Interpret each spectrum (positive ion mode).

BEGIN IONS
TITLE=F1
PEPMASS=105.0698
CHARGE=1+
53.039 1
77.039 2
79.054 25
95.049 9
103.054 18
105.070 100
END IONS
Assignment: Ion formula C8H9+; adduct and structure open. Retention time: 0.6 min.

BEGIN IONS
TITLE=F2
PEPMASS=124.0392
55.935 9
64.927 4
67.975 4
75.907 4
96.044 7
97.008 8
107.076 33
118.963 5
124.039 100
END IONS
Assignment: Tentative composition C6H6NO2+. Possibly formed in the source. Retention time: 0.7 min.

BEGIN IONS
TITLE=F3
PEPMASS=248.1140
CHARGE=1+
95.060 13 C5H7N2+
112.087 45 C5H10N3+
137.023 11
193.886 6
196.041 6
230.104 10 C11H12N5O+ loss of H2O
248.115 100 C11H14N5O2+ precursor
END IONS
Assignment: Tentative composition C11H14N5O2+. Confidence 0.50. Retention time: 0.7 min.
Ranked candidates for C11H13N5O2 [M+H]+: CC(=O)c1cc(C(=O)NCCc2cnc[nH]2)[nH]n1 (in silico), p=0.12; something else, p=0.88

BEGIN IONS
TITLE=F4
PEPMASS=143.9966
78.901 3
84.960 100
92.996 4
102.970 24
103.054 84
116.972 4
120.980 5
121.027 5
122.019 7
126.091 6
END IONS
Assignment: Likely inorganic or metal-containing ion. This scan alone may not settle the call. Confidence 0.78. Retention time: 0.7 min.

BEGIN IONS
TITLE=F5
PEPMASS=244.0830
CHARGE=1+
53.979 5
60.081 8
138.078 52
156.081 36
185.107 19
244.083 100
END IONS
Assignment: Ion formula C11H10N5O2+; adduct and structure open. This scan alone may not settle the call. Retention time: 0.8 min.

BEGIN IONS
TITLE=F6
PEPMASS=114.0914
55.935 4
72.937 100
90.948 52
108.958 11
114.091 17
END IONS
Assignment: Tentative composition C6H12NO+. Much of the strong signal is not assigned to this ion. Retention time: 0.8 min.

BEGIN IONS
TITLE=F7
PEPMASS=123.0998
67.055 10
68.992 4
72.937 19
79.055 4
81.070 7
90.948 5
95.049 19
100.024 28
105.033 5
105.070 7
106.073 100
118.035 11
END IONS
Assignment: Precursor loses NH3 to 106.073. Retention time: 0.8 min.

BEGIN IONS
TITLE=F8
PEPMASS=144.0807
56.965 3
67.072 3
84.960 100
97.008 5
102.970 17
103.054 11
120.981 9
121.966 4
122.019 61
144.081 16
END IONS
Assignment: Tentative composition C10H10N+. This scan alone may not settle the call. Much of the strong signal is not assigned to this ion. Retention time: 0.8 min.

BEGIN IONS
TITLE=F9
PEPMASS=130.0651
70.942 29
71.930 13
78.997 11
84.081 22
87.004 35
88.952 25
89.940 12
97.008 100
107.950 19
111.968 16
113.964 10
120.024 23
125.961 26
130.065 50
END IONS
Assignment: Tentative composition C9H8N+. Much of the strong signal is not assigned to this ion. Retention time: 0.9 min.

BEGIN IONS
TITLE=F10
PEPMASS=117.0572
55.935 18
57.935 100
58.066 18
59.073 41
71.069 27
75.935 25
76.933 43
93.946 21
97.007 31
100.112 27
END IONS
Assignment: No confident match or formula. Retention time: 1.0 min.

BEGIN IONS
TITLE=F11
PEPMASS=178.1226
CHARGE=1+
58.066 11 C3H8N+
72.081 5 C4H10N+
91.054 9 C7H7+ loss of C4H9NO
105.070 28 C8H9+ loss of C3H7NO
113.056 4
119.049 31 C8H7O+ loss of C3H9N
120.068 4
134.097 6 C9H12N+ loss of C2H4O
178.122 100 C11H16NO+ precursor
END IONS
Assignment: Tentatively Metamfepramone, CC(C(=O)c1ccccc1)N(C)C (C11H15NO, [M+H]+). Confidence 0.63. Retention time: 1.0 min.
Ranked candidates for C11H15NO [M+H]+: Metamfepramone, CC(C(=O)c1ccccc1)N(C)C, p=0.63; something else, p=0.37

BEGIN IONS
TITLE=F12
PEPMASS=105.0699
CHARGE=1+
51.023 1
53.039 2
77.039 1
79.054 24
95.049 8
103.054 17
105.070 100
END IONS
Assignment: Ion formula C8H9+; adduct and structure open. Possibly formed in the source. Retention time: 1.0 min.

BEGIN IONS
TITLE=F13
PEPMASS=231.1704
55.055 8 C4H7+
72.081 100 C4H10N+
97.924 6
115.011 7
131.916 7
167.127 6
END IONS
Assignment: Ion C11H23N2O3+, likely [M+H]+ of C11H22N2O3; structure open. Likely class: Carboxylic acids and derivatives. Confidence 0.76. Retention time: 1.1 min.
Ranked candidates for C11H22N2O3 [M+H]+: ValylIsoleucine, CCC(C)C(NC(=O)C(N)C(C)C)C(=O)O, p=0.22; Valylleucine, CC(C)CC(NC(=O)C(N)C(C)C)C(=O)O, p=0.15; something else, p=0.63

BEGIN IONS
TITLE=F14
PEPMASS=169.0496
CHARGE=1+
86.011 4
86.927 5
111.008 6 C5H3O3+ loss of C3H6O
126.031 11 C6H6O3+•
138.899 4
141.054 100 C7H9O3+ loss of CO
145.880 4
169.049 77 C8H9O4+ precursor
END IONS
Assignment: Ion C8H9O4+, likely [M+H]+ of C8H8O4; structure open. Confidence 0.86. Retention time: 1.1 min.
Ranked candidates for C8H8O4 [M+H]+: 3-hydroxy-4-methoxy-6-oxocyclohexa-2,4-diene-1-carbaldehyde, COC1=CC(=O)C(C=O)C=C1O, p=0.15; 3-methoxy-5-methylcyclohex-5-ene-1,2,4-trione, COC1C(=O)C(=O)C=C(C)C1=O, p=0.08; 3-methoxy-6-methylcyclohex-5-ene-1,2,4-trione, COC1C(=O)C=C(C)C(=O)C1=O, p=0.06; something else, p=0.71

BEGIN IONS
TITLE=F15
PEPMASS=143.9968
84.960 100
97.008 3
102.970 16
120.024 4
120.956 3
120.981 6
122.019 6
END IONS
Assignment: Likely inorganic or metal-containing ion. Confidence 0.80. Retention time: 1.1 min.

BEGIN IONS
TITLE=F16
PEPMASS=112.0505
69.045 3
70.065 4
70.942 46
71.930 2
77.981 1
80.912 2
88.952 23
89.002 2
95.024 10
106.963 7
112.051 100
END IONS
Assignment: Ion C4H6N3O+, likely [M+H]+ of C4H5N3O; structure open. Retention time: 1.1 min.

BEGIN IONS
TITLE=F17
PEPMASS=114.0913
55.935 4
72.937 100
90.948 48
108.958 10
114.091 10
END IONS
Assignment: Tentative composition C6H12NO+. Much of the strong signal is not assigned to this ion. Retention time: 1.2 min.

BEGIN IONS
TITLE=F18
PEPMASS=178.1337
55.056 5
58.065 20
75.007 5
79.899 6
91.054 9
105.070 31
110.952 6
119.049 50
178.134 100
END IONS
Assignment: Ion formula C10H16N3+; adduct and structure open. This scan alone may not settle the call. Retention time: 1.2 min.

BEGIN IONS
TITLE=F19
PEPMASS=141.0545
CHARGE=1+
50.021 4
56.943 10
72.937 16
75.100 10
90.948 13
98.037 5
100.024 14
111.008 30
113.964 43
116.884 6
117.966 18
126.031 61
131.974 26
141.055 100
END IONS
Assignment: Ion C7H9O3+, likely [M+H]+ of C7H8O3; structure open. Retention time: 1.2 min.

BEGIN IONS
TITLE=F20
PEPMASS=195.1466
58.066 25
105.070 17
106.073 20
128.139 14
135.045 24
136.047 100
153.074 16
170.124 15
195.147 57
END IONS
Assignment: Ion formula C9H20N2NaO+; adduct and structure open. This ion alone may not settle the call. Retention time: 1.3 min.

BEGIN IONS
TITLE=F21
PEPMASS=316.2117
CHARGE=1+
84.081 4
85.065 4 C5H9O+
99.044 4
102.091 6 C5H12NO+
115.039 5 C5H7O3+
123.117 4
144.055 2
159.065 22 C7H11O4+
176.092 23 C7H14NO4+
216.123 100 C10H18NO4+
216.144 5
255.140 3
303.070 2
316.211 95 C16H30NO5+ precursor
END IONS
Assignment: Tentatively COC(=O)CCC(=O)OCCN1C(C)(C)CC(O)CC1(C)C (C16H29NO5, [M+H]+). Confidence 0.65. Retention time: 1.4 min.
Ranked candidates for C16H29NO5 [M+H]+: COC(=O)CCC(=O)OCCN1C(C)(C)CC(O)CC1(C)C, p=0.65; C=C(CC(=O)OC)OOCCN1C(C)(C)CC(O)CC1(C)C, p=0.06; COC(=O)CCC(=O)OCCN1C(C)(C)CCC(O)C1(C)C, p=0.03; something else, p=0.26

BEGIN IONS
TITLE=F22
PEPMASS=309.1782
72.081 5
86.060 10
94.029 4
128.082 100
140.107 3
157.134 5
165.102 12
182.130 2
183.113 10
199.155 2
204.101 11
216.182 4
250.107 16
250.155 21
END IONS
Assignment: Fragments with one fitting formula: 157.134 C8H17N2O+, 128.082 C5H10N3O+, 86.060 C4H8NO+. Retention time: 1.4 min.

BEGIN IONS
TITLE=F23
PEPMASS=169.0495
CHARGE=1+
111.007 5 C5H3O3+ loss of C3H6O
126.031 11 C6H6O3+•
141.054 100 C7H9O3+ loss of CO
169.049 87 C8H9O4+ precursor
END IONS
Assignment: Tentatively 2,6-Dimethoxyquinone, COC1=CC(=O)C=C(OC)C1=O (C8H8O4, [M+H]+). Confidence 0.58. Retention time: 1.5 min.
Ranked candidates for C8H8O4 [M+H]+: 2,6-Dimethoxyquinone, COC1=CC(=O)C=C(OC)C1=O, p=0.58; 3-methoxy-6-methylcyclohex-5-ene-1,2,4-trione, COC1C(=O)C=C(C)C(=O)C1=O, p=0.06; something else, p=0.36

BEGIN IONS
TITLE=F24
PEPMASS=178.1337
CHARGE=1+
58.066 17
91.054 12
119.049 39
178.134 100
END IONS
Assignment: Tentative composition C10H16N3+. This scan alone may not settle the call. Retention time: 1.5 min.

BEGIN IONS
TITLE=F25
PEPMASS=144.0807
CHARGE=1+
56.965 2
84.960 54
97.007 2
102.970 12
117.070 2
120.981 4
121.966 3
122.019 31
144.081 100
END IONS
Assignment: Ion formula C10H10N+; adduct and structure open. This scan alone may not settle the call. Retention time: 1.6 min.

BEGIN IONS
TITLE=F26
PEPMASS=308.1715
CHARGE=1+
70.065 19 C4H8N+
71.061 6 C3H7N2+
80.078 5
112.087 13 C5H10N3+
115.133 4
123.055 21 C6H7N2O+
135.055 7 C7H7N2O+
144.080 5 C10H10N+
175.087 17 C10H11N2O+
177.101 21 C10H13N2O+
220.108 14 C11H14N3O2+ loss of C3H8N2O
221.092 31 C11H13N2O3+ loss of C3H9N3
263.113 11
308.171 100 C14H22N5O3+ precursor
END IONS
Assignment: Ion C14H22N5O3+, likely [M+H]+ of C14H21N5O3; structure open. Likely class: Carboxylic acids and derivatives. Confidence 0.85. Retention time: 1.7 min.
Ranked candidates for C14H21N5O3 [M+H]+: CN(C)C(=N)NCCCC(NC(=O)c1ccccn1)C(=O)O (in silico), p=0.13; something else, p=0.87

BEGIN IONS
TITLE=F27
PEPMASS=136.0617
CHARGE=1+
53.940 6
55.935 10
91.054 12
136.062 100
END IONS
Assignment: Tentative composition C5H6N5+. Retention time: 1.8 min.

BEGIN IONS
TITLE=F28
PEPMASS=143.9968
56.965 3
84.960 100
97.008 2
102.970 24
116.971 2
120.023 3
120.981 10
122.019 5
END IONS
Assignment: Likely inorganic or metal-containing ion. Confidence 0.80. Retention time: 1.9 min.

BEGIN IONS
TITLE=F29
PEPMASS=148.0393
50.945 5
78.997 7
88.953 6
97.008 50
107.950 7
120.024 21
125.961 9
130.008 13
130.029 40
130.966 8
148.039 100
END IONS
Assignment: Ion C8H6NO2+, likely [M+H]+ of C8H5NO2; structure open. Retention time: 2.0 min.

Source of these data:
Source given for the study: environmental samples
Instrument: Q Exactive
Preparation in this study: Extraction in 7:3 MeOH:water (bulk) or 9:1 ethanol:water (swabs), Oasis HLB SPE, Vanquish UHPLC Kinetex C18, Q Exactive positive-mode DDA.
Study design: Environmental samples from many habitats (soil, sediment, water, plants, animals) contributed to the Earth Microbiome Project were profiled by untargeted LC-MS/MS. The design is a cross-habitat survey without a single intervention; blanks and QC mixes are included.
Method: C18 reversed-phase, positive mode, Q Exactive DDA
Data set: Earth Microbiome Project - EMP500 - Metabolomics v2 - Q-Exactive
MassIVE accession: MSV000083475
